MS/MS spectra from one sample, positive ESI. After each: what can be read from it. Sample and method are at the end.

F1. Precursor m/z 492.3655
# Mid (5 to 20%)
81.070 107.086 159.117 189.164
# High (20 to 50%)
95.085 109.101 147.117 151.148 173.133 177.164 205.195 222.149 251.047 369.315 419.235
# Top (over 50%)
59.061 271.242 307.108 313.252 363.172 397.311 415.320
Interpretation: Tentative composition C29H50NO5+. A better scan would help confirm this. (p = 0.65). It comes off at 340 s.
Peak formulas, by exact mass: 415.320 C27H43O3+ (C2H7NO2 lost) | 397.311 C27H41O2+ (C2H9NO3 lost) | 369.315 C26H41O+ | 313.252 C22H33O+ | 271.242 C20H31+ | 222.149 C13H20NO2+ | 205.195 C15H25+ | 189.164 C14H21+ | 177.164 C13H21+ | 173.133 C13H17+ | 159.117 C12H15+ | 151.148 C11H19+ | 147.117 C11H15+ | 109.101 C8H13+ | 107.086 C8H11+ | 95.085 C7H11+ | 81.070 C6H9+

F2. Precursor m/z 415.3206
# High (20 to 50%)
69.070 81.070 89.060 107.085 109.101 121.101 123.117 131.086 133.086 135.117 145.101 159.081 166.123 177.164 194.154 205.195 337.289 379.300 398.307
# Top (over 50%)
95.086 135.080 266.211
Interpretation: C27H43O3+; most likely C27H42O3 as [M+H]+. No structure assigned. (p = 0.87). It comes off at 288 s.
Chance of each structure for C27H42O3 [M+H]+: CCC1(C)CCCC2(C)C1CCC1(C)C2CC(=O)C2(C)C3COC(C)(O)C3=CCC12 6% | CCC1(C)CCCC2(C)C1CCC1(C)C3CC(O)C4=C(C(=O)OC4C)C3(C)CCC21 4% | CCC1(C)CCCC2(C)C1CCC1(C)C2CC(O)C2(C)C3=C(CCC12)C(=O)CC3O 4% | something else 86%
Peak formulas, by exact mass: 379.300 C27H39O+ (2 H2O lost) | 337.289 C25H37+ (C2H6O3 lost) | 205.195 C15H25+ | 177.164 C13H21+ | 159.081 C11H11O+ | 145.101 C11H13+ | 135.117 C10H15+ | 135.080 C9H11O+ | 131.086 C10H11+ | 123.117 C9H15+ | 121.101 C9H13+ | 109.101 C8H13+ | 107.085 C8H11+ | 95.086 C7H11+ | 81.070 C6H9+ | 69.070 C5H9+

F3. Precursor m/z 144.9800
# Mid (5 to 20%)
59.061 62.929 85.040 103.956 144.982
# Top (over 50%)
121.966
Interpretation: Reads as inorganic or metal-containing ion. A better scan would help confirm this. (p = 0.78). It comes off at 346 s.

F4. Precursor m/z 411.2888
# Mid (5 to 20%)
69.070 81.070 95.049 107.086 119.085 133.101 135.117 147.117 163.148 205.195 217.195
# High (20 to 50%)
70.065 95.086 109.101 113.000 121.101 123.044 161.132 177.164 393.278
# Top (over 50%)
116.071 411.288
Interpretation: Neutral losses: H2O to 393.278. Tentative formulas, best first: C19H43N2O5S+, score 0.77. The first would be C19H42N2O5S as [M+H]+. Under C19H43N2O5S+: fragment formulas: 393.278 C19H41N2O4S+, 217.195 C16H25+, 205.195 C15H25+, 177.164 C13H21+, 163.148 C12H19+, 161.132 C12H17+, 147.117 C11H15+, 135.117 C10H15+, 133.101 C10H13+, 123.044 C7H7O2+, 121.101 C9H13+, 119.085 C9H11+, 116.071 C5H10NO2+, 109.101 C8H13+, 107.086 C8H11+, 95.086 C7H11+, 95.049 C6H7O+, 81.070 C6H9+, 70.065 C4H8N+, 69.070 C5H9+. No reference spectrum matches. It comes off at 301 s.

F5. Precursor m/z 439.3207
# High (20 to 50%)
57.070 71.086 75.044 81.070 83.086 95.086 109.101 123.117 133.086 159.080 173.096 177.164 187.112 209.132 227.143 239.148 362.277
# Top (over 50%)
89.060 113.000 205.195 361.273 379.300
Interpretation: Composition C29H43O3+; not identified further. A better scan would help confirm this. (p = 0.96). It comes off at 310 s.
Peak formulas, by exact mass: 379.300 C27H39O+ (C2H4O2 lost) | 361.273 C23H37O3+ (C6H6 lost) | 227.143 C16H19O+ | 209.132 C16H17+ | 205.195 C15H25+ | 187.112 C13H15O+ | 177.164 C13H21+ | 173.096 C12H13O+ | 159.080 C11H11O+ | 123.117 C9H15+ | 109.101 C8H13+ | 95.086 C7H11+ | 83.086 C6H11+ | 81.070 C6H9+ | 75.044 C3H7O2+ | 71.086 C5H11+ | 57.070 C4H9+

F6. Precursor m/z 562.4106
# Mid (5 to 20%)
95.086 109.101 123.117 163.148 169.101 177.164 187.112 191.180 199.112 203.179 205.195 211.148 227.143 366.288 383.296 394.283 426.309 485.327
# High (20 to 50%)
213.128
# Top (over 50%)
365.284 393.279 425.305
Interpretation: C33H56NO6+; most likely C33H52O6 as [M+NH4]+. No structure assigned. Much of the strong signal is not assigned to this ion. It comes off at 343 s.

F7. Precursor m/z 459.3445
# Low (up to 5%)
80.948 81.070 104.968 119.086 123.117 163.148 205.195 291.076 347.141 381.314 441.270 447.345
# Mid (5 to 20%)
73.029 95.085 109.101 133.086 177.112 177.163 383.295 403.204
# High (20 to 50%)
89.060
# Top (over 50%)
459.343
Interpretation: Fragments with one fitting formula: 163.148 C12H19+, 133.086 C6H13O3+, 123.117 C9H15+, 119.086 C9H11+, 109.101 C8H13+, 95.085 C7H11+, 89.060 C4H9O2+, 81.070 C6H9+, 73.029 C3H5O2+. Formula: undetermined. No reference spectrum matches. It comes off at 344 s.

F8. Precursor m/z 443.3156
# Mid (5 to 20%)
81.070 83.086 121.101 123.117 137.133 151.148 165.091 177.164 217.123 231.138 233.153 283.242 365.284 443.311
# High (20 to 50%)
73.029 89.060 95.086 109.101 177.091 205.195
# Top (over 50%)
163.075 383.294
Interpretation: C28H43O4+; most likely C28H42O4 as [M+H]+. No structure assigned. (p = 0.83). It comes off at 334 s.
Peak formulas, by exact mass: 443.311 C28H43O4+ precursor | 383.294 C26H39O2+ (C2H4O2 lost) | 365.284 C26H37O+ (C2H6O3 lost) | 283.242 C21H31+ | 233.153 C15H21O2+ | 231.138 C15H19O2+ | 217.123 C14H17O2+ | 205.195 C15H25+ | 177.164 C13H21+ | 177.091 C11H13O2+ | 165.091 C10H13O2+ | 163.075 C10H11O2+ | 151.148 C11H19+ | 137.133 C10H17+ | 123.117 C9H15+ | 121.101 C9H13+ | 109.101 C8H13+ | 95.086 C7H11+ | 83.086 C6H11+ | 81.070 C6H9+ | 73.029 C3H5O2+

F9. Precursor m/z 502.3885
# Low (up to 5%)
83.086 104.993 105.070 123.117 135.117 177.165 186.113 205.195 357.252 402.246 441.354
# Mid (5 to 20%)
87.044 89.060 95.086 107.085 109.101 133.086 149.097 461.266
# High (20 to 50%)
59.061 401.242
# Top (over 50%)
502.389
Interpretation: Composition C31H52NO4+; not identified further. A better scan would help confirm this. It comes off at 336 s.

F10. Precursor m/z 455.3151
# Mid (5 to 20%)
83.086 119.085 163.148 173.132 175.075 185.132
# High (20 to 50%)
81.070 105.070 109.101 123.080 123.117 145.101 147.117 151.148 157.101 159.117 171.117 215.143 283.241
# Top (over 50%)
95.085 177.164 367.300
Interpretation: Tentative composition C27H44NaO4+. This ion alone may not settle the call. (p = 0.75). It comes off at 305 s.
Peak formulas, by exact mass: 367.300 C26H39O+ (CH5NaO3 lost) | 283.241 C21H31+ | 215.143 C15H19O+ | 185.132 C14H17+ | 177.164 C13H21+ | 175.075 C11H11O2+ | 173.132 C13H17+ | 171.117 C13H15+ | 163.148 C12H19+ | 159.117 C12H15+ | 157.101 C12H13+ | 151.148 C11H19+ | 147.117 C11H15+ | 145.101 C11H13+ | 123.117 C9H15+ | 123.080 C8H11O+ | 119.085 C9H11+ | 109.101 C8H13+ | 105.070 C8H9+ | 95.085 C7H11+ | 83.086 C6H11+ | 81.070 C6H9+

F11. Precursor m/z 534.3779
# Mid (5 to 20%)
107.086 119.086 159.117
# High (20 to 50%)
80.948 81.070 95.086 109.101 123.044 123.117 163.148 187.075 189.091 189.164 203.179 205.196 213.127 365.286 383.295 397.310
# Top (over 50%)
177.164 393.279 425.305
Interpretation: Tentative composition C31H52NO6+. (p = 0.69). It comes off at 352 s.
Peak formulas, by exact mass: 425.305 C28H41O3+ | 397.310 C27H41O2+ | 383.295 C26H39O2+ | 213.127 C15H17O+ | 205.196 C15H25+ | 203.179 C15H23+ | 189.164 C14H21+ | 189.091 C12H13O2+ | 187.075 C12H11O2+ | 177.164 C13H21+ | 163.148 C12H19+ | 159.117 C12H15+ | 123.117 C9H15+ | 123.044 C7H7O2+ | 119.086 C9H11+ | 109.101 C8H13+ | 107.086 C8H11+ | 95.086 C7H11+ | 81.070 C6H9+

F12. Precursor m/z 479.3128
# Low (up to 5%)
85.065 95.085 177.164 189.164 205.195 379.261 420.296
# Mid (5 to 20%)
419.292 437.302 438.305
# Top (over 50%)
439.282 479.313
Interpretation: Tentative composition C29H44NaO4+. (p = 0.64). It comes off at 336 s.
Chance of each structure for C29H44O4 [M+Na]+: CC(=O)OC1CC2C(CCC3=CC(=O)CCC32C)C2CCC(C(C)CCC(=O)C(C)C)C12C 12% | something else 88%
Peak formulas, by exact mass: 479.313 C29H44NaO4+ precursor | 437.302 C27H42NaO3+ (C2H2O lost) | 419.292 C27H40NaO2+ (C2H4O2 lost) | 205.195 C15H25+ | 85.065 C5H9O+

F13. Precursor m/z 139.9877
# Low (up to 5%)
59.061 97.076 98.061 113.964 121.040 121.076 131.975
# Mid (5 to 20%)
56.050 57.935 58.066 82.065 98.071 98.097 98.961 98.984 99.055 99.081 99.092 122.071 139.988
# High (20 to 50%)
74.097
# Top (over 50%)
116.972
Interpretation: Likely nickel adduct ion: NiC4H6N2+. (p = 0.60). It comes off at 334 s.

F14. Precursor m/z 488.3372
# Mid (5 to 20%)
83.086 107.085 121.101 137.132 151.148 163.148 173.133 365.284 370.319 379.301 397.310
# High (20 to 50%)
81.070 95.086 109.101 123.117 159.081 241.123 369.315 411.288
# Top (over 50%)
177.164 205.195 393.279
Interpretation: Tentative composition C29H46NO5+. (p = 0.82). It comes off at 331 s.
Peak formulas, by exact mass: 411.288 C27H39O3+ (C2H7NO2 lost) | 397.310 C27H41O2+ (C2H5NO3 lost) | 393.279 C27H37O2+ (C2H9NO3 lost) | 379.301 C27H39O+ | 369.315 C26H41O+ | 365.284 C26H37O+ | 241.123 C16H17O2+ | 205.195 C15H25+ | 177.164 C13H21+ | 173.133 C13H17+ | 163.148 C12H19+ | 159.081 C11H11O+ | 151.148 C11H19+ | 137.132 C10H17+ | 123.117 C9H15+ | 121.101 C9H13+ | 109.101 C8H13+ | 107.085 C8H11+ | 95.086 C7H11+ | 83.086 C6H11+ | 81.070 C6H9+

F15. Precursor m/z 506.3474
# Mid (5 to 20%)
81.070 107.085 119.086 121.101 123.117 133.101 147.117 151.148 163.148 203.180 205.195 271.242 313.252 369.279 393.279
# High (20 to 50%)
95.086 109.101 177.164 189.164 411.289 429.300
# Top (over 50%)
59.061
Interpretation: C29H48NO6+; most likely C29H44O6 as [M+NH4]+. No structure assigned. (p = 0.85). It comes off at 307 s.
Peak formulas, by exact mass: 429.300 C27H41O4+ (C2H7NO2 lost) | 411.289 C27H39O3+ (C2H9NO3 lost) | 393.279 C27H37O2+ | 369.279 C25H37O2+ | 313.252 C22H33O+ | 271.242 C20H31+ | 205.195 C15H25+ | 203.180 C15H23+ | 189.164 C14H21+ | 177.164 C13H21+ | 163.148 C12H19+ | 151.148 C11H19+ | 147.117 C11H15+ | 133.101 C10H13+ | 123.117 C9H15+ | 121.101 C9H13+ | 119.086 C9H11+ | 109.101 C8H13+ | 107.085 C8H11+ | 95.086 C7H11+ | 81.070 C6H9+

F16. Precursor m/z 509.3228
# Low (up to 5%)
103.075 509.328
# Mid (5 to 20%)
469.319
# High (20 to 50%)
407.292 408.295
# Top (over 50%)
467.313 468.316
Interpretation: C30H46NaO5+; most likely C30H46O5 as [M+Na]+. No structure assigned. (p = 0.84). It comes off at 348 s.
Peak formulas, by exact mass: 509.328 C30H46NaO5+ precursor | 467.313 C28H44NaO4+ (C2H2O lost) | 407.292 C26H40NaO2+

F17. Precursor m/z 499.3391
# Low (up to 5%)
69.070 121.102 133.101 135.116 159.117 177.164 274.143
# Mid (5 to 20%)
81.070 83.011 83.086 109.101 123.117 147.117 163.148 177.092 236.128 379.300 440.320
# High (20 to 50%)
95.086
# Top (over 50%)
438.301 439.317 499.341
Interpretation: Tentative composition C31H47O5+. This ion alone may not settle the call. It comes off at 328 s.

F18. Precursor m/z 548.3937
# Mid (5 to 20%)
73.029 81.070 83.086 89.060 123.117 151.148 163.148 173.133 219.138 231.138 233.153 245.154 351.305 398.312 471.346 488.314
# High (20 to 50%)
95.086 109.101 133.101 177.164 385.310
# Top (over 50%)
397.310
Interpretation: Tentative composition C32H54NO6+. (p = 0.58). It comes off at 347 s.
Peak formulas, by exact mass: 488.314 C29H44O6+• | 471.346 C30H47O4+ (C2H7NO2 lost) | 397.310 C27H41O2+ | 385.310 C26H41O2+ | 351.305 C26H39+ | 245.154 C16H21O2+ | 233.153 C15H21O2+ | 231.138 C15H19O2+ | 219.138 C14H19O2+ | 177.164 C13H21+ | 173.133 C13H17+ | 163.148 C12H19+ | 151.148 C11H19+ | 133.101 C10H13+ | 123.117 C9H15+ | 109.101 C8H13+ | 95.086 C7H11+ | 83.086 C6H11+ | 81.070 C6H9+ | 73.029 C3H5O2+

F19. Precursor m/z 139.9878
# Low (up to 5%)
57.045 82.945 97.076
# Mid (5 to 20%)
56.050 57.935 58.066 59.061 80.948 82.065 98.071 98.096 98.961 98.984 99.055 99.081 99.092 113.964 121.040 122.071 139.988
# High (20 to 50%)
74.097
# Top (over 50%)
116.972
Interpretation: Likely nickel adduct ion: NiC4H6N2+. (p = 0.60). It comes off at 345 s.

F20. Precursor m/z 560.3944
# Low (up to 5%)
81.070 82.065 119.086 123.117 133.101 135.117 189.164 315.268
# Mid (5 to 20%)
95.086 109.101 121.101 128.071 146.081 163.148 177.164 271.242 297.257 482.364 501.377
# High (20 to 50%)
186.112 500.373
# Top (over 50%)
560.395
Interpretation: C33H54NO6+; most likely C33H53NO6 as [M+H]+. No structure assigned. (p = 0.82). It comes off at 288 s.
Peak formulas, by exact mass: 560.395 C33H54NO6+ precursor | 500.373 C31H50NO4+ (C2H4O2 lost) | 482.364 C31H48NO3+ (C2H6O3 lost) | 315.268 C22H35O+ | 297.257 C22H33+ | 271.242 C20H31+ | 189.164 C14H21+ | 186.112 C9H16NO3+ | 177.164 C13H21+ | 163.148 C12H19+ | 146.081 C6H12NO3+ | 135.117 C10H15+ | 133.101 C10H13+ | 128.071 C6H10NO2+ | 123.117 C9H15+ | 121.101 C9H13+ | 119.086 C9H11+ | 109.101 C8H13+ | 95.086 C7H11+ | 82.065 C5H8N+ | 81.070 C6H9+

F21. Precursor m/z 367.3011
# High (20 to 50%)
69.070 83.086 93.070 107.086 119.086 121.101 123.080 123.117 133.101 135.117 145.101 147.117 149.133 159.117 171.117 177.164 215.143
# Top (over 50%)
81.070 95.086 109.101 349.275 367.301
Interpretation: Tentative composition C26H39O+. This ion alone may not settle the call. (p = 0.67). It comes off at 287 s.
Peak formulas, by exact mass: 367.301 C26H39O+ precursor | 215.143 C15H19O+ | 177.164 C13H21+ | 171.117 C13H15+ | 159.117 C12H15+ | 149.133 C11H17+ | 147.117 C11H15+ | 145.101 C11H13+ | 135.117 C10H15+ | 133.101 C10H13+ | 123.117 C9H15+ | 123.080 C8H11O+ | 121.101 C9H13+ | 119.086 C9H11+ | 109.101 C8H13+ | 107.086 C8H11+ | 95.086 C7H11+ | 93.070 C7H9+ | 83.086 C6H11+ | 81.070 C6H9+ | 69.070 C5H9+

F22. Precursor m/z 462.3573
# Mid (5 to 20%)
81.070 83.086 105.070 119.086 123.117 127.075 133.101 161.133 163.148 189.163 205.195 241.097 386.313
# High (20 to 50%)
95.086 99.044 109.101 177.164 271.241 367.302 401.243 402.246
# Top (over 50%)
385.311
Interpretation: C28H48NO4+; most likely C28H44O4 as [M+NH4]+. No structure assigned. (p = 0.84). It comes off at 336 s.
Peak formulas, by exact mass: 385.311 C26H41O2+ (C2H7NO2 lost) | 271.241 C20H31+ | 205.195 C15H25+ | 189.163 C14H21+ | 177.164 C13H21+ | 163.148 C12H19+ | 161.133 C12H17+ | 133.101 C10H13+ | 127.075 C7H11O2+ | 123.117 C9H15+ | 119.086 C9H11+ | 109.101 C8H13+ | 105.070 C8H9+ | 99.044 C5H7O2+ | 95.086 C7H11+ | 83.086 C6H11+ | 81.070 C6H9+

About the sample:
Source given for the study: environmental samples
MS platform: Q Exactive
Preparation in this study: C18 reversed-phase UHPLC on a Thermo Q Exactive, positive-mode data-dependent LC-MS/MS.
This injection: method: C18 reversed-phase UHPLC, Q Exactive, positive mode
Study: EMP 500 Metabolomics
Accession: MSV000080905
